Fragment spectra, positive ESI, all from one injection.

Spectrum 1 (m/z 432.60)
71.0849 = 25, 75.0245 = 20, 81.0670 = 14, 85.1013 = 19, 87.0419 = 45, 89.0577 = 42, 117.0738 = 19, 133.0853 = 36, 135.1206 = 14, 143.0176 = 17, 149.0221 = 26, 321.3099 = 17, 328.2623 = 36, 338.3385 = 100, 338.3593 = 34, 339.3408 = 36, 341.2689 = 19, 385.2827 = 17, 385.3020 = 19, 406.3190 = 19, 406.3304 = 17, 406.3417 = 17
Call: Low-mass fragments fit 85.1013 C6H13+. No confident formula. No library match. RT 1165 s.

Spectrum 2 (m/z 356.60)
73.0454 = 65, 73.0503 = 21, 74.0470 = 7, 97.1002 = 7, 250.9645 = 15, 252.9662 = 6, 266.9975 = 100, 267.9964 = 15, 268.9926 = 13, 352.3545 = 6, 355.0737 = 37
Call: Reads as siloxane background ion. RT 1190 s.

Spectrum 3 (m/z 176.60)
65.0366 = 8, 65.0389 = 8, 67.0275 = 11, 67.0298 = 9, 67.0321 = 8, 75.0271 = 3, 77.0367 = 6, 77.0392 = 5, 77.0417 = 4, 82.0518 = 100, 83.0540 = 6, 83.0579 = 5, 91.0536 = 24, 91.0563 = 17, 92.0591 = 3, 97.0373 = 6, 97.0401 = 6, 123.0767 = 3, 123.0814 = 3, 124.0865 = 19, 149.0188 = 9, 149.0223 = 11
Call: No confident formula. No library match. RT 1204 s.

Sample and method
Run details: run type: blank; method: in-house method, reversed-phase LC-HRMS
MassIVE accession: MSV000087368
